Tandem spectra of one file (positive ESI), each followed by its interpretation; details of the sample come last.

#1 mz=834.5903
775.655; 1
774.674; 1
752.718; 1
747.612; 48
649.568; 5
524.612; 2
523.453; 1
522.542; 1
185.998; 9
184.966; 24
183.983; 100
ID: Best ion formula, uncertain: C48H83NO8P+. The selected precursor is its M+2 isotope peak. RT = 53.1 min

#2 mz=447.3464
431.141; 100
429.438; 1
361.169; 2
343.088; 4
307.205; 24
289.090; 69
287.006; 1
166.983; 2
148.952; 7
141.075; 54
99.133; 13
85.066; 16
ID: Best ion formula, uncertain: C28H47O4+. Much of the strong signal is not assigned to this ion. RT = 49.5 min

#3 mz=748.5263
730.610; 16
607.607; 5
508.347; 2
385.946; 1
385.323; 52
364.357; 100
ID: A weak lead: PE 38:5, C43H76NO8P, [M+H-H2O]+. RT = 54.4 min.
Annotated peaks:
- m/z 364.357 C24H46NO+

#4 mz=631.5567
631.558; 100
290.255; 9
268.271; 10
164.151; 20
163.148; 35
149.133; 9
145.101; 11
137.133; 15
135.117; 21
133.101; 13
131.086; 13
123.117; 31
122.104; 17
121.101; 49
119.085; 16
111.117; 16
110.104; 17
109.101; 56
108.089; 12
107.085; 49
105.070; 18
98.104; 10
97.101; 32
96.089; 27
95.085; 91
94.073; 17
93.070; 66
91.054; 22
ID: Small ions: 163.148 C12H19+, 149.133 C11H17+, 145.101 C11H13+, 137.133 C10H17+, 135.117 C10H15+, 133.101 C10H13+, 131.086 C10H11+, 123.117 C9H15+, 121.101 C9H13+, 119.085 C9H11+, 111.117 C8H15+, 109.101 C8H13+, 107.085 C8H11+, 105.070 C8H9+, 97.101 C7H13+, 95.085 C7H11+, 93.070 C7H9+, 91.054 C7H7+. Commonly read as 91.054 (benzyl or tropylium), though other structures fit. Ranked ion formulas (unconfirmed): C43H71N2O+ 0.09. RT = 50.1 min

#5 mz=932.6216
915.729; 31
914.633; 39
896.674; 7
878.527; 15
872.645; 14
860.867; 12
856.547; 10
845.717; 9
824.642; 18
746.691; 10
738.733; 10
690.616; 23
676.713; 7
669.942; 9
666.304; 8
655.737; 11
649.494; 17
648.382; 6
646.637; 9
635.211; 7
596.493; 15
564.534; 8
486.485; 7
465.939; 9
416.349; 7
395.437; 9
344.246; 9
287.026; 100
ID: Best ion formula, uncertain: C49H91NO13P+. RT = 51.5 min.
Annotated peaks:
- m/z 564.534 C36H70NO3+
- m/z 649.494 C39H70O5P+
- m/z 856.547 C46H81O12P+•

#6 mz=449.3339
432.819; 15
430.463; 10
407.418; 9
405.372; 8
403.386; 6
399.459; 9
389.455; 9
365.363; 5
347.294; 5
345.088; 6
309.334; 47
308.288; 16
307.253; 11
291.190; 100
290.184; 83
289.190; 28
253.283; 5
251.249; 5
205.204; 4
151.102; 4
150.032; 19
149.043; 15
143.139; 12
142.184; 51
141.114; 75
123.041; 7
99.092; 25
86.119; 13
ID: Small ions: 141.114 C6H13N4+, 99.092 C5H11N2+. RT = 49.0 min

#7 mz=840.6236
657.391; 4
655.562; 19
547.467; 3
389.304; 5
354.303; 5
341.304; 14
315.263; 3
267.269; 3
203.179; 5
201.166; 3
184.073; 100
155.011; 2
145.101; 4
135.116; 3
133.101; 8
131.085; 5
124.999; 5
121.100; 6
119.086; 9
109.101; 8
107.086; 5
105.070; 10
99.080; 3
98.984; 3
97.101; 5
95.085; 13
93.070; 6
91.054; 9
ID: Small ions: 133.101 C10H13+, 119.086 C9H11+, 109.101 C8H13+, 105.070 C8H9+, 97.101 C7H13+, 95.085 C7H11+, 93.070 C7H9+, 91.054 C7H7+. RT = 53.5 min

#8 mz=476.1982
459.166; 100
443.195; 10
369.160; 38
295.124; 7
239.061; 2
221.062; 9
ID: Reads as siloxane background ion. This scan alone may not settle the call. RT = 55.3 min

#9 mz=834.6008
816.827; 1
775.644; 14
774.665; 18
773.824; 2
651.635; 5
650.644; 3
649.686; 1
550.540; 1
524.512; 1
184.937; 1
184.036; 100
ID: Best ion formula, uncertain: C48H85NO8P+. This scan alone may not settle the call. RT = 56.2 min.
Annotated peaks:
- m/z 184.036 C8H8O5+•

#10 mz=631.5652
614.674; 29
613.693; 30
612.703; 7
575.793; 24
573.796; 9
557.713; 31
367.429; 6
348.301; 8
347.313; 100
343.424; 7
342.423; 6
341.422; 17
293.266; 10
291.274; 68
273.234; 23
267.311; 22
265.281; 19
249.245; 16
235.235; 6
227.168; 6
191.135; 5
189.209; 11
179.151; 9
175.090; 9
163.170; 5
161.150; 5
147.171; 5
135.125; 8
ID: Best ion formula, uncertain: C41H75O4+. Much of the strong signal is not assigned to this ion. RT = 52.4 min

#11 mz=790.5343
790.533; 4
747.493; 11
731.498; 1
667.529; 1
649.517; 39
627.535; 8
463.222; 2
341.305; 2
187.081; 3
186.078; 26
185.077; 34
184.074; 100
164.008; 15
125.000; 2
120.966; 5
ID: Best ion formula, uncertain: C43H78NNaO8P+. This scan alone may not settle the call. RT = 56.9 min.
Annotated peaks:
- m/z 164.008 C2H8NNaO4P+
- m/z 627.535 C41H71O4+
- m/z 747.493 C41H73NaO8P+
- m/z 790.533 C43H78NNaO8P+ (precursor)

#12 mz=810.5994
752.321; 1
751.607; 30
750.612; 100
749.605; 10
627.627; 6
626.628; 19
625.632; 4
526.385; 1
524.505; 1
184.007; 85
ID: Best ion formula, uncertain: C46H85NO8P+. This scan alone may not settle the call. RT = 57.0 min

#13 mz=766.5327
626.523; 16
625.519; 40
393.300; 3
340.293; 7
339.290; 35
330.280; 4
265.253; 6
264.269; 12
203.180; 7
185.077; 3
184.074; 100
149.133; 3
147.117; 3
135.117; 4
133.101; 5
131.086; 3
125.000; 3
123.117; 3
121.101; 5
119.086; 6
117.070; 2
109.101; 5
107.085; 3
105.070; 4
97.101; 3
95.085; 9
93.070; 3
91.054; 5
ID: Small ions: 121.101 C9H13+, 119.086 C9H11+, 109.101 C8H13+, 95.085 C7H11+. RT = 53.6 min

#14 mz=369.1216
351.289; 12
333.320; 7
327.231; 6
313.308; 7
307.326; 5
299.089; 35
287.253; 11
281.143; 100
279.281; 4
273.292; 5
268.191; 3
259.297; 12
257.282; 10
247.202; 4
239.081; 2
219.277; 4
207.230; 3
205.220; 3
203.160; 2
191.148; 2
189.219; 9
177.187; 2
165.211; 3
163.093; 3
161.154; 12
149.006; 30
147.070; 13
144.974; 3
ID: Reads as siloxane background ion. This scan alone may not settle the call. RT = 55.5 min

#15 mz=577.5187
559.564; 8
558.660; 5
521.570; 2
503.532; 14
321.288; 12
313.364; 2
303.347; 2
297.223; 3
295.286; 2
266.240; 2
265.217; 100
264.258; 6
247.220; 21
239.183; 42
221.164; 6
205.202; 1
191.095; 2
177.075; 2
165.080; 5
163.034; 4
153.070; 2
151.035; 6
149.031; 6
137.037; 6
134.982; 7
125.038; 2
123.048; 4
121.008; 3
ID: Best ion formula, uncertain: C37H69O4+. RT = 56.0 min.
Annotated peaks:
- m/z 265.217 C17H29O2+

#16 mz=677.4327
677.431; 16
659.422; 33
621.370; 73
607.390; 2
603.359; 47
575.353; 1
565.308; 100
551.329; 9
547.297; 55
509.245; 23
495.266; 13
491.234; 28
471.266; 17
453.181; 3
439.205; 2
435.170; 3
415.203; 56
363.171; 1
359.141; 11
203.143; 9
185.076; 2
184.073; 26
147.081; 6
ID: Best ion formula, uncertain: C42H62O5P+. RT = 51.6 min.
Annotated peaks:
- m/z 147.081 C10H11O+
- m/z 203.143 C14H19O+
- m/z 359.141 C20H24O4P+
- m/z 415.203 C24H32O4P+
- m/z 471.266 C28H40O4P+
- m/z 491.234 C30H36O4P+
- m/z 495.266 C30H40O4P+
- m/z 509.245 C30H38O5P+
- m/z 547.297 C34H44O4P+
- m/z 551.329 C34H48O4P+
- m/z 565.308 C34H46O5P+
- m/z 603.359 C38H52O4P+
- m/z 621.370 C38H54O5P+
- m/z 659.422 C42H60O4P+
- m/z 677.431 C42H62O5P+ (precursor)

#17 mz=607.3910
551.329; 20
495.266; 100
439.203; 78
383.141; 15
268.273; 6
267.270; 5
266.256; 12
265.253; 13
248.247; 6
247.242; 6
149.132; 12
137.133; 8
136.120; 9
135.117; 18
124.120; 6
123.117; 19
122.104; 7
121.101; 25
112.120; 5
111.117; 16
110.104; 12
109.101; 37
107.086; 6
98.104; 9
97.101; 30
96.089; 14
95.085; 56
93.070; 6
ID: Likely formula C38H55O4P ([M+H]+, ion C38H56O4P+). RT = 53.8 min.
Annotated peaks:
- m/z 93.070 C7H9+
- m/z 95.085 C7H11+
- m/z 97.101 C7H13+
- m/z 107.086 C8H11+
- m/z 109.101 C8H13+
- m/z 111.117 C8H15+
- m/z 121.101 C9H13+
- m/z 123.117 C9H15+
- m/z 135.117 C10H15+
- m/z 137.133 C10H17+
- m/z 149.132 C11H17+
- m/z 247.242 C18H31+
- m/z 265.253 C18H33O+
- m/z 383.141 C22H24O4P+
- m/z 439.203 C26H32O4P+
- m/z 495.266 C30H40O4P+
- m/z 551.329 C34H48O4P+
Possible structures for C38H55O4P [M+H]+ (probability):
- CC(C)(C)c1ccc(OP(=O)(Oc2ccc(C(C)(C)C)cc2C(C)(C)C)Oc2ccc(C(C)(C)C)cc2C(C)(C)C)cc1 (in silico), p=0.15
- (2-tert-butylphenyl) bis(2,4-ditert-butylphenyl) phosphate, CC(C)(C)c1ccc(OP(=O)(Oc2ccccc2C(C)(C)C)Oc2ccc(C(C)(C)C)cc2C(C)(C)C)c(C(C)(C)C)c1, p=0.06
- something else, p=0.79

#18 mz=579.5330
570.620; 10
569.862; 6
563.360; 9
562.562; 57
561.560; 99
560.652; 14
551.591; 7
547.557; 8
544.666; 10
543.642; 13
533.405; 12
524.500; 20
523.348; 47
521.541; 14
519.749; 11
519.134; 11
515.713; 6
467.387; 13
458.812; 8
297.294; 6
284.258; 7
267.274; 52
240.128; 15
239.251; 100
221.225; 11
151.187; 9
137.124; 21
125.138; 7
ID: Composition C37H71O4+; not identified further. This scan alone may not settle the call. Much of the strong signal is not assigned to this ion. RT = 51.1 min

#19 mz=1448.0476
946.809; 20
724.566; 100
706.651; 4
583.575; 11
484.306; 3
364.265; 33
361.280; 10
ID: Best ion formula, uncertain: C82H149N2O14P2+. This ion alone may not settle the call. Much of the strong signal is not assigned to this ion. RT = 55.4 min

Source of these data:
Organism or sample type: Homo sapiens
MS platform: LTQ Orbitrap Velos
Study design: Primary human lung fibroblasts were infected with recombinant MERS coronavirus (icMERS-CoV) or mock-infected, and cells were collected over a 0 to 48 h time course for lipidomics. The design compares infected with time-matched mock cells, with five replicates per condition.
Preparation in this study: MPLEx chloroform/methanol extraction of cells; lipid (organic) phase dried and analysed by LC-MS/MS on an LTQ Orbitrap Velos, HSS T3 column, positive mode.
Time: 24 h
Material: primary lung fibroblasts
Method: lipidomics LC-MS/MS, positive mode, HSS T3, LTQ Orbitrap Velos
Treatment: mock infection (no virus)
Title: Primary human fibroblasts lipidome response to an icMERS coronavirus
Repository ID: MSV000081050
